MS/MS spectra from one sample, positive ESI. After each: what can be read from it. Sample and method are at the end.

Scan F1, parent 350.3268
151.096 = 1.000 <C6H15O4+>
333.301 = 0.159 <C19H41O4+ (loss of NH3)>
133.085 = 0.123
152.098 = 0.103
134.087 = 0.073
127.143 = 0.051
236.084 = 0.051
334.306 = 0.051
257.160 = 0.044
113.132 = 0.043 <C8H17+>
What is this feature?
Ion C19H44NO4+, likely [M+NH4]+ of C19H40O4; structure open. This scan alone may not settle the call. tR 410 s.

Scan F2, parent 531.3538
313.236 = 1.000 <C18H33O4+>
273.168 = 0.776 <C14H25O5+>
401.215 = 0.510 <C20H33O8+>
201.111 = 0.398 <C10H17O4+>
314.239 = 0.244
111.042 = 0.164 <C6H7O2+>
513.341 = 0.121 <C28H49O8+ (loss of H2O)>
274.172 = 0.118
402.218 = 0.111
101.058 = 0.094 <C5H9O2+>
129.054 = 0.075 <C6H9O3+>
529.314 = 0.069
514.340 = 0.060
331.249 = 0.046 <C18H35O5+>
511.409 = 0.046
329.157 = 0.044 <C16H25O7+>
What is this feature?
Ion formula probably C28H51O9+. tR 412 s.

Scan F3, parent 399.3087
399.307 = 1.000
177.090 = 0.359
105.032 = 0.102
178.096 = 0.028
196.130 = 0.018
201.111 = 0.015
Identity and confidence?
Ion formula probably C21H44NaO5+. This ion alone may not settle the call. tR 411 s.

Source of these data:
Organism or sample type: Homo sapiens
Instrument: maXis
Sample metadata: material: skin swab
Project: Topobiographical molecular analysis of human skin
